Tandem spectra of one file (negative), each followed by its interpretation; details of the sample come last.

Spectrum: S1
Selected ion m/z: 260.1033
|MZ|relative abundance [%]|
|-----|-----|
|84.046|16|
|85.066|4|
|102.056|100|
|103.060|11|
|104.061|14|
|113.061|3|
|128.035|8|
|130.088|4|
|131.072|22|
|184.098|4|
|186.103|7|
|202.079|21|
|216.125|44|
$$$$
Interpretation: Tentative composition C13H14N3O3-. Confidence 0.59.
Peak formulas, by exact mass: 84.046 C4H6NO-; 102.056 C4H8NO2-; 128.035 C5H6NO3-; 186.103 C11H12N3-

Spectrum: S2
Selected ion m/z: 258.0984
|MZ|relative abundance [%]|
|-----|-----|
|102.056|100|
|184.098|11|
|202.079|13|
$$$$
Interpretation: Ion C11H16NO6-, likely [M-H]- of C11H17NO6; structure open. Likely class: Carboxylic acids and derivatives. Confidence 0.99.
Chance of each structure for C11H17NO6 [M-H]-: 0.13 2-[[2-(oxolan-2-yl)acetyl]amino]pentanedioic acid, O=C(O)CCC(NC(=O)CC1CCCO1)C(=O)O; 0.09 CC(=CC(=O)NC(CCC(=O)O)C(=O)O)CCO (in silico); 0.04 2-[(2-methyloxolane-2-carbonyl)amino]pentanedioic acid, CC1(C(=O)NC(CCC(=O)O)C(=O)O)CCCO1; 0.03 CC(=O)CCCC(=O)NC(CCC(=O)O)C(=O)O (in silico); 0.71 other
Peak formulas, by exact mass: 102.056 C4H8NO2-; 184.098 C9H14NO3-

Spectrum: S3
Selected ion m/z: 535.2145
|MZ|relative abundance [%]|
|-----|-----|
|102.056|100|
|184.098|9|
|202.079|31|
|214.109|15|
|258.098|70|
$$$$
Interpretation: Tentative composition C22H35N2O13-. This ion alone may not settle the call. Confidence 0.77.
Peak formulas, by exact mass: 102.056 C4H8NO2-; 184.098 C9H14NO3-; 214.109 C10H16NO4-; 258.098 C11H16NO6-

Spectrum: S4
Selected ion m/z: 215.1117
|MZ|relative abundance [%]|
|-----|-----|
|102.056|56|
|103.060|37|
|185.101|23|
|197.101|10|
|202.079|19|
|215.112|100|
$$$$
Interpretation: The ion is C10H16NO4-. What was isolated is the M+1 isotope of that ion.

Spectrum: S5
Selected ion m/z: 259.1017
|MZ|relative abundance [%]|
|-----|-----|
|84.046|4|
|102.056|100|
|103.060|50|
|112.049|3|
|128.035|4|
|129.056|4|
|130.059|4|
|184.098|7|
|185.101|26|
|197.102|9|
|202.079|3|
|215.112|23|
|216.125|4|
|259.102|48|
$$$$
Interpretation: The ion is C11H16NO6-. What was isolated is the M+1 isotope of that ion. Confidence 0.97.

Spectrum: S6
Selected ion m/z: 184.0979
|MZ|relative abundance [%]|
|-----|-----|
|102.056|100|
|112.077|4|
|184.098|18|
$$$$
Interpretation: Ion C9H14NO3-, likely [M-H]- of C9H15NO3; structure open. Likely class: Carboxylic acids and derivatives. Confidence 0.97.
Peak formulas, by exact mass: 102.056 C4H8NO2-; 184.098 C9H14NO3- (precursor)

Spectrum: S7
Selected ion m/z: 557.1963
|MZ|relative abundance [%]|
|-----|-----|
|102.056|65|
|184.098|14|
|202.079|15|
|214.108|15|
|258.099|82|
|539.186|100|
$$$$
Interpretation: Losses from the precursor: H2O to 539.186. Ranked ion formulas (unconfirmed): C28H33N2O8S-, score 0.78. Top candidate: [M-H]- of C28H34N2O8S. If C28H33N2O8S-: assigned ions: 539.186 C28H31N2O7S-, 258.099 C11H16NO6-, 214.108 C10H16NO4-, 184.098 C9H14NO3-, 102.056 C4H8NO2-.

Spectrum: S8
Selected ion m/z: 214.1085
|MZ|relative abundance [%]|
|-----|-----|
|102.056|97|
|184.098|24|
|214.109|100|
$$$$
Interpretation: Ion C10H16NO4-, likely [M-H]- of C10H17NO4; structure open. Confidence 0.99.
Chance of each structure for C10H17NO4 [M-H]-: 0.17 Fuscoatramide, CC(=CC(=O)NCCCC(=O)O)CCO; 0.83 other
Peak formulas, by exact mass: 102.056 C4H8NO2-; 184.098 C9H14NO3-; 214.109 C10H16NO4- (precursor)

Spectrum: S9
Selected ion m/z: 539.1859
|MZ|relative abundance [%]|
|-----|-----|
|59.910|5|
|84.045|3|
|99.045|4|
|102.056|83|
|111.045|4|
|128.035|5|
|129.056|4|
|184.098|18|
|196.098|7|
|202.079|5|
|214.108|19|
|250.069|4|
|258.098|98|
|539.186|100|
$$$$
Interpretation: Tentative composition C22H32N2NaO12-. This ion alone may not settle the call. Confidence 0.76.
Peak formulas, by exact mass: 99.045 C5H7O2-; 102.056 C4H8NO2-; 128.035 C5H6NO3-; 129.056 C6H9O3-; 184.098 C9H14NO3-; 196.098 C10H14NO3-; 214.108 C10H16NO4-; 258.098 C11H16NO6-; 539.186 C22H32N2NaO12- (precursor)

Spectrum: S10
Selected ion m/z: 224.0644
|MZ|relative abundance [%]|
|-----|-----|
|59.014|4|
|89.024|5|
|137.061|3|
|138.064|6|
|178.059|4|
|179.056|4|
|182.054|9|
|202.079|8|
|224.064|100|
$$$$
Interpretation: The ion is C11H11O5-. What was isolated is the M+1 isotope of that ion.

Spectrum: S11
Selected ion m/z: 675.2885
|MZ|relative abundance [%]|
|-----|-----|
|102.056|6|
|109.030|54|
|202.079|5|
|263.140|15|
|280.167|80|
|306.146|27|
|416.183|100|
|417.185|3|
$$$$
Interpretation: Low-mass fragments fit 109.030 C6H5O2-, 102.056 C4H8NO2-. Ranked ion formulas (unconfirmed): C32H43N4O12-, score 0.19.

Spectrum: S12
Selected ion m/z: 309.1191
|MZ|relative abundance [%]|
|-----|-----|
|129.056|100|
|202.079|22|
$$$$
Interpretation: The ion is C12H21O9-. Confidence 0.96.
Peak formulas, by exact mass: 129.056 C6H9O3-

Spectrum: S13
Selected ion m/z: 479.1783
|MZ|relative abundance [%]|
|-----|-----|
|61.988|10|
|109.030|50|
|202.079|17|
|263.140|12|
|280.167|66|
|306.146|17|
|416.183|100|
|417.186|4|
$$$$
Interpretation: Ranked ion formulas (unconfirmed): C21H27N4O9-, score 0.53. Top candidate: [M-H]- of C21H28N4O9. If C21H27N4O9-: fragment formulas: 306.146 C15H20N3O4-, 280.167 C14H22N3O3-, 263.140 C14H19N2O3-, 109.030 C6H5O2-.

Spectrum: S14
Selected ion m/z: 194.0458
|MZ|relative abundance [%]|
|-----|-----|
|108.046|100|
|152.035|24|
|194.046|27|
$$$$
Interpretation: Ion C9H8NO4-, likely [M-H]- of C9H9NO4; structure open. Likely class: Benzene and substituted derivatives. Confidence 1.00.
Chance of each structure for C9H9NO4 [M-H]-: 0.10 4-acetamido-3-hydroxybenzoic acid, CC(=O)Nc1ccc(C(=O)O)cc1O; 0.04 3-Acetamido-4-hydroxybenzoic acid, CC(=O)Nc1cc(C(=O)O)ccc1O; 0.86 other
Peak formulas, by exact mass: 108.046 C6H6NO-; 152.035 C7H6NO3-; 194.046 C9H8NO4- (precursor)

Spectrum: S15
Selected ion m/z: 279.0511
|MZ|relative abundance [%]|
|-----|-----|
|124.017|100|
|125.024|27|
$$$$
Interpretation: Ion C13H11O7-, likely [M-H]- of C13H12O7; structure open. Confidence 0.81.
Peak formulas, by exact mass: 124.017 C6H4O3-•; 125.024 C6H5O3-

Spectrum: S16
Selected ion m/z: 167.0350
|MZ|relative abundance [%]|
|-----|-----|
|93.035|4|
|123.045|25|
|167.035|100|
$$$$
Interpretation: The ion is C8H7O4-. Likely class: Benzene and substituted derivatives. Confidence 1.00.
Peak formulas, by exact mass: 93.035 C6H5O-; 123.045 C7H7O2-; 167.035 C8H7O4- (precursor)

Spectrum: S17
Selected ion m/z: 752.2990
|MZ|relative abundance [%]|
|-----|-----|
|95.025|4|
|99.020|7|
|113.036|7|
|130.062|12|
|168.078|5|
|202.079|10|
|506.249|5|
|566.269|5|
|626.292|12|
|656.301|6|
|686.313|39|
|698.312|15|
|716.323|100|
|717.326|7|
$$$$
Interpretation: Tentative composition C28H47ClN9O13-. Confidence 0.53.
Chance of each structure for C28H47N9O13 [M+Cl]-: 0.14 CC(=O)N(O)CCCC1NC(=O)CNC(=O)CNC(=O)C(CO)NC(=O)C(CCCN(O)C(C)=O)NC(=O)C(CCCN(O)C(C)=O)NC1=O; 0.06 CC(=O)N(O)CCCC1N=C(O)CN=C(O)CN=C(O)CN=C(O)C(CCCN(O)C(C)=O)N=C(O)C(CCCN(O)C(=O)CCO)N=C1O (in silico); 0.80 other
Peak formulas, by exact mass: 95.025 C4H3N2O-; 99.020 C3H3N2O2-; 113.036 C4H5N2O2-; 130.062 C4H8N3O2-; 656.301 C26H42N9O11-; 686.313 C27H44N9O12-; 698.312 C28H44N9O12-; 716.323 C28H46N9O13-

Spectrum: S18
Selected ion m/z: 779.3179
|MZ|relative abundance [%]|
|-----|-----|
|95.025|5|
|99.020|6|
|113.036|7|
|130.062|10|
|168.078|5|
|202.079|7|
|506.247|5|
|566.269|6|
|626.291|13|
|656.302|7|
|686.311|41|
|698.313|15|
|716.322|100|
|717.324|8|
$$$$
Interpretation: Low-mass fragments fit 113.036 C4H5N2O2-, 99.020 C3H3N2O2-.

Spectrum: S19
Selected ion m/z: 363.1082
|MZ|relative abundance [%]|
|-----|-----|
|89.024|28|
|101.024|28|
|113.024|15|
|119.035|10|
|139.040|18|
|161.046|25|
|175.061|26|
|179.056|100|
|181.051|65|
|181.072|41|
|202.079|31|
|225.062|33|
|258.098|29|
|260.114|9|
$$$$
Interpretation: The ion is C18H19O8-. This scan alone may not settle the call. Confidence 0.97.
Peak formulas, by exact mass: 89.024 C3H5O3-; 101.024 C4H5O3-; 113.024 C5H5O3-; 119.035 C4H7O4-; 139.040 C7H7O3-; 161.046 C6H9O5-; 175.061 C7H11O5-; 179.056 C6H11O6-; 181.051 C9H9O4-; 181.072 C6H13O6-; 225.062 C7H13O8-

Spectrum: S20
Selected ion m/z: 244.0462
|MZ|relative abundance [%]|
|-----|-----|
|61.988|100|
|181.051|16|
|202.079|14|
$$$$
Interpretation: Tentative composition C9H10NO7-. Confidence 0.90.

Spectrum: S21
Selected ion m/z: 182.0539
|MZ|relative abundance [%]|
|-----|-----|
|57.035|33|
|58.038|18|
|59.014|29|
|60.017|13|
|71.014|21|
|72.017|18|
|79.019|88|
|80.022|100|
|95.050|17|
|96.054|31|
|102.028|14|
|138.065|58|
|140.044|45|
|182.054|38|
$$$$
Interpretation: The ion is C9H9O4-. What was isolated is the M+1 isotope of that ion.

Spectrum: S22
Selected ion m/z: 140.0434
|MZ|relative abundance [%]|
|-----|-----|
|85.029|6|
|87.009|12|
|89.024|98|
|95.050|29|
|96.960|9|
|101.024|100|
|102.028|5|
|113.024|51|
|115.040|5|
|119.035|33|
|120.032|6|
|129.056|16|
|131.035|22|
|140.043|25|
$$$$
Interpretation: Ion C7H7O3-, likely [M-H]- of C7H8O3; structure open. What was isolated is the M+1 isotope of that ion. Confidence 0.90.

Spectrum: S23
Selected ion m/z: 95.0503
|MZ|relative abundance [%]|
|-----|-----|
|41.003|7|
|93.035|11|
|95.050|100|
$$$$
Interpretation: Ion C6H7O-, likely [M-H]- of C6H8O; structure open.

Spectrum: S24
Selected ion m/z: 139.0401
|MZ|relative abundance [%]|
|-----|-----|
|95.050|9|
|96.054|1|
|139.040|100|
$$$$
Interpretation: Ion C7H7O3-, likely [M-H]- of C7H8O3; structure open. Confidence 0.97.
Chance of each structure for C7H8O3 [M-H]-: 0.05 2,4,6-trihydroxytoluene, Cc1c(O)cc(O)cc1O; 0.05 4-oxocyclohex-2-ene-1-carboxylic acid, O=C1C=CC(C(=O)O)CC1; 0.03 4-hydroxy-5,6-dimethylpyran-2-one, Cc1oc(=O)cc(O)c1C; 0.87 other
Peak formulas, by exact mass: 95.050 C6H7O-; 139.040 C7H7O3- (precursor)

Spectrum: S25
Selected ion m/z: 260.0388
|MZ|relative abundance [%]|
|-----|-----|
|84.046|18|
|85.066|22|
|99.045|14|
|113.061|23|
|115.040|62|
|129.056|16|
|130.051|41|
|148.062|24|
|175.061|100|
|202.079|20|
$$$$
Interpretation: Low-mass fragments fit 148.062 C5H10NO4-, 130.051 C5H8NO3-.

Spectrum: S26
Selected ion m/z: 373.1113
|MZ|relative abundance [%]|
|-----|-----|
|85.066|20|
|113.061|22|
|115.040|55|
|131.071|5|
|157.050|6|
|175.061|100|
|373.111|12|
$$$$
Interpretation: Ranked ion formulas (unconfirmed): C20H21O5S-, score 0.71. Top candidate: [M-H]- of C20H22O5S. If C20H21O5S-: assigned ions: 175.061 C7H11O5-, 157.050 C7H9O4-, 131.071 C6H11O3-, 115.040 C5H7O3-, 113.061 C6H9O2-, 85.066 C5H9O-.

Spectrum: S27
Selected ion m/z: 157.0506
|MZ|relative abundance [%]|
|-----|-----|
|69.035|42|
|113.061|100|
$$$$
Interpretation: Ion C7H9O4-, likely [M-H]- of C7H10O4; structure open. Confidence 0.99.
Chance of each structure for C7H10O4 [M-H]-: 0.10 4,5-dimethyl-2-oxooxolane-3-carboxylic acid, CC1OC(=O)C(C(=O)O)C1C; 0.05 2,3-dimethyl-5-oxooxolane-3-carboxylic acid, CC1OC(=O)CC1(C)C(=O)O; 0.05 2,4-dimethyl-5-oxotetrahydrofuran-3-carboxylic acid, CC1OC(=O)C(C)C1C(=O)O; 0.03 3,5-dimethyl-2-oxooxolane-3-carboxylic acid, CC1CC(C)(C(=O)O)C(=O)O1; 0.77 other
Peak formulas, by exact mass: 69.035 C4H5O-; 113.061 C6H9O2-

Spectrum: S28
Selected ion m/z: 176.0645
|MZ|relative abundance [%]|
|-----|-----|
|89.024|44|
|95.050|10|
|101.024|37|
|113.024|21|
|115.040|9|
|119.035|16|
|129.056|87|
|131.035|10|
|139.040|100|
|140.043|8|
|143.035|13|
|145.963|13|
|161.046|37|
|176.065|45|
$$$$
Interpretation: The ion is C7H11O5-. What was isolated is the M+1 isotope of that ion. Confidence 0.93.

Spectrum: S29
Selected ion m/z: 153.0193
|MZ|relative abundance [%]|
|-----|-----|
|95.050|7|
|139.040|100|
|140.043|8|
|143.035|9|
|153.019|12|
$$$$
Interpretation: The ion is C7H5O4-. Some main peaks are unassigned, so the spectrum may be mixed.
